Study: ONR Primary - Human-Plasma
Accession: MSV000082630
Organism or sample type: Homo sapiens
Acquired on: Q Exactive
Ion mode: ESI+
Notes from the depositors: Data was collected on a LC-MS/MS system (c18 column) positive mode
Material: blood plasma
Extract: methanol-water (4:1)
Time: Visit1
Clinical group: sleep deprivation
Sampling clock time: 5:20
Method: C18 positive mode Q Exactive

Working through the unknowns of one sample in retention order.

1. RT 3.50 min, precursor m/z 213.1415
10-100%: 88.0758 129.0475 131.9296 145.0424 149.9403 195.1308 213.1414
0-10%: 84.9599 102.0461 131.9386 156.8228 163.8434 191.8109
Losses from the precursor: H2O to 195.1308.

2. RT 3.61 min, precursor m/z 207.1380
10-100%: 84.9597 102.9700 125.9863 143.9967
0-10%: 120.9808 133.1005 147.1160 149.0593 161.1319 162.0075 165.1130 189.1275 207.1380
Ion formula probably C13H19O2+. Another ion of the same compound would help confirm this. Some main peaks are unassigned, so the spectrum may be mixed.

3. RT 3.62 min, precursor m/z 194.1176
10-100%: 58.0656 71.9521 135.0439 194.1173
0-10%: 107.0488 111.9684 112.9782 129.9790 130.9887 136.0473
C11H16NO2+; most likely C11H16NO2 as [M]+. No structure assigned.
Candidates for C11H16NO2 [M]+, with the chance of each: (4-carboxyphenyl)methyl-trimethylazanium, C[N+](C)(C)Cc1ccc(C(=O)O)cc1 (0.48) | (3-carboxyphenyl)methyl-trimethylazanium, C[N+](C)(C)Cc1cccc(C(=O)O)c1 (0.03) | something else (0.49)
Peak assignments: 194.1173 = C11H16NO2+ (precursor) | 135.0439 = C8H7O2+ | 107.0488 = C7H7O+ | 58.0656 = C3H8N+

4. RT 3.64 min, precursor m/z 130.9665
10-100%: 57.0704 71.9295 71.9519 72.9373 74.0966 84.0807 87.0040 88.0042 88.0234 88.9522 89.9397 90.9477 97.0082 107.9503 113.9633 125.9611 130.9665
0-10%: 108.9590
Reads as inorganic or metal-containing ion.

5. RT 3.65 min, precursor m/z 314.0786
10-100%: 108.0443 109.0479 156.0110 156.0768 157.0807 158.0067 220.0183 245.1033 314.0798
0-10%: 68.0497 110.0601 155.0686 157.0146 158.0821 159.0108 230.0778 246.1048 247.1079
Low-mass fragments fit 156.0768 C6H10N3O2+, 108.0443 C6H6NO+, 68.0497 C4H6N+.

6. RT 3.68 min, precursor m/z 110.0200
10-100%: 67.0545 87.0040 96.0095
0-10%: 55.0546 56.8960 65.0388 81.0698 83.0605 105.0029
Reads as magnesium adduct ion (MgC2H4N3O+). A better scan would help confirm this.

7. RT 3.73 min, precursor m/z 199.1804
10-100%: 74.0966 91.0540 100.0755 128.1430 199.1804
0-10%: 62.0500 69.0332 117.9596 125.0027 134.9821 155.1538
C11H23N2O+; most likely C11H22N2O as [M+H]+. No structure assigned.
Candidates for C11H22N2O [M+H]+, with the chance of each: 3-cyclohexyl-1,1-diethylurea, CCN(CC)C(=O)NC1CCCCC1 (0.20) | something else (0.80)
Peak assignments: 199.1804 = C11H23N2O+ (precursor) | 155.1538 = C9H19N2+ | 128.1430 = C8H18N+ | 100.0755 = C5H10NO+ | 91.0540 = C7H7+ | 74.0966 = C4H12N+ | 69.0332 = C4H5O+

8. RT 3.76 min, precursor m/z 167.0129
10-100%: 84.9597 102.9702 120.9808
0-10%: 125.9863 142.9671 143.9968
Reads as inorganic or metal-containing ion.

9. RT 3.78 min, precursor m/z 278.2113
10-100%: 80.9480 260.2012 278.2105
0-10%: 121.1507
C17H28NO2+; most likely C17H27NO2 as [M+H]+. No structure assigned.
Candidates for C17H27NO2 [M+H]+, with the chance of each: CC1CC(O)C23CC4CN(C)CCC4C2C(=O)CC3C1 (0.11) | CC1CC2CC(=O)C3CCCN4CCCCC23C4(O)C1 (0.03) | something else (0.86)
Peak assignments: 278.2105 = C17H28NO2+ (precursor) | 260.2012 = C17H26NO+

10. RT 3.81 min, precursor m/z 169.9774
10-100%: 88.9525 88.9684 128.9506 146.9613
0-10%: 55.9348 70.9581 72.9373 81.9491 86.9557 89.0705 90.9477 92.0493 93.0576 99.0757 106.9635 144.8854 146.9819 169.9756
Reads as inorganic or metal-containing ion.

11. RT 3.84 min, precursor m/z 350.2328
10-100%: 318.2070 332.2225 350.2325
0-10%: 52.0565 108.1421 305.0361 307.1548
C20H32NO4+; most likely C20H31NO4 as [M+H]+. No structure assigned.
Peak assignments: 350.2325 = C20H32NO4+ (precursor) | 332.2225 = C20H30NO3+ | 318.2070 = C19H28NO3+

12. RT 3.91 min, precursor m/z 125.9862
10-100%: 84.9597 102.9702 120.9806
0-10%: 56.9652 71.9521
Reads as calcium adduct ion (CaC3H4NO2+).

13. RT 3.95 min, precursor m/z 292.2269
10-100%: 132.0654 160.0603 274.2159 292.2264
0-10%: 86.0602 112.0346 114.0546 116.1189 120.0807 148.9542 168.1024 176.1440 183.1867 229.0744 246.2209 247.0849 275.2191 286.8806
Ion formula probably C18H30NO2+.

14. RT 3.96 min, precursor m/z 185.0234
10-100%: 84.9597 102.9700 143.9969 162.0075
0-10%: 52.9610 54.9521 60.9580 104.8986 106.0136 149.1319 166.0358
Reads as calcium adduct ion (CaC5H9N2O3+).

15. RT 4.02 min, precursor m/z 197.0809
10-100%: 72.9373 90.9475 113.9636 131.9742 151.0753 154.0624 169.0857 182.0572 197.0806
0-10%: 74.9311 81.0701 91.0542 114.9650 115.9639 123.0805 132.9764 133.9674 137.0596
C10H13O4+; most likely C10H12O4 as [M+H]+. No structure assigned. Some main peaks are unassigned, so the spectrum may be mixed.

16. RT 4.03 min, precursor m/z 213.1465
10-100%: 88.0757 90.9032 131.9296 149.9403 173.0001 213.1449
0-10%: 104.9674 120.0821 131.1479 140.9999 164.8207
Reads as inorganic or metal-containing ion.

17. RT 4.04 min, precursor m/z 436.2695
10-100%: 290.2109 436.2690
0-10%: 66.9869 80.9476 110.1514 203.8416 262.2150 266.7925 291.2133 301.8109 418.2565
C24H38NO6+; most likely C24H37NO6 as [M+H]+. No structure assigned.
Peak assignments: 436.2690 = C24H38NO6+ (precursor) | 290.2109 = C18H28NO2+

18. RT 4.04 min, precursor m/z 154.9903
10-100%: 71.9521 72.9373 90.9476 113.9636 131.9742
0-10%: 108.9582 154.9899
Reads as inorganic or metal-containing ion.

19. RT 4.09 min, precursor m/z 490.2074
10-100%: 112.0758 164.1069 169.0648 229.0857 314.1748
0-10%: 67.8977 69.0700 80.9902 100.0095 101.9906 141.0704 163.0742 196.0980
C25H32NO9+; most likely C25H31NO9 as [M+H]+. No structure assigned.
Candidates for C25H31NO9 [M+H]+, with the chance of each: COc1cc(C=CC=CC=CC(=O)N2CCCCC2)ccc1OC1OC(C(=O)O)C(O)C(O)C1O (in silico) (0.15) | something else (0.85)
Peak assignments: 314.1748 = C19H24NO3+ | 229.0857 = C14H13O3+ | 169.0648 = C12H9O+ | 164.1069 = C10H14NO+ | 141.0704 = C11H9+ | 112.0758 = C6H10NO+ | 69.0700 = C5H9+

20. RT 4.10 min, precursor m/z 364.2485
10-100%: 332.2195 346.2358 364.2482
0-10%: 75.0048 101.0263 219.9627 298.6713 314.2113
C21H34NO4+; most likely C21H33NO4 as [M+H]+. No structure assigned.

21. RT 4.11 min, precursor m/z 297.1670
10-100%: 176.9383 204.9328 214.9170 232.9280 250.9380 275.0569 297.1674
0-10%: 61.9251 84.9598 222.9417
Reads as inorganic or metal-containing ion.

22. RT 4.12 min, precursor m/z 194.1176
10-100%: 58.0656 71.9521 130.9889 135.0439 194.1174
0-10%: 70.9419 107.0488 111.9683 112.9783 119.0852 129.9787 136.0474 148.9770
C11H16NO2+; most likely C11H16NO2 as [M]+. No structure assigned.
Candidates for C11H16NO2 [M]+, with the chance of each: (4-carboxyphenyl)methyl-trimethylazanium, C[N+](C)(C)Cc1ccc(C(=O)O)cc1 (0.48) | (3-carboxyphenyl)methyl-trimethylazanium, C[N+](C)(C)Cc1cccc(C(=O)O)c1 (0.03) | something else (0.49)
Peak assignments: 194.1174 = C11H16NO2+ (precursor) | 135.0439 = C8H7O2+ | 119.0852 = C9H11+ | 107.0488 = C7H7O+ | 58.0656 = C3H8N+

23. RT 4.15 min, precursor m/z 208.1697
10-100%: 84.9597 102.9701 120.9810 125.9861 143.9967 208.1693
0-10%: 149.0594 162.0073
Ion formula probably C13H22NO+. A better scan would help confirm this. Some main peaks are unassigned, so the spectrum may be mixed.

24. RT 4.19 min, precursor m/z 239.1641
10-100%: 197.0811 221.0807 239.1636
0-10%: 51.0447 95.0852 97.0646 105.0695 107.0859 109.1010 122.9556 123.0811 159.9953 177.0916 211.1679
Ion formula C14H23O3+; adduct and structure open. A better scan would help confirm this.

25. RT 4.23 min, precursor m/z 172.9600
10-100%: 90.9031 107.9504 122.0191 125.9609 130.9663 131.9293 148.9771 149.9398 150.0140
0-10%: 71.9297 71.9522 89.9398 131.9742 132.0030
Reads as inorganic or metal-containing ion.
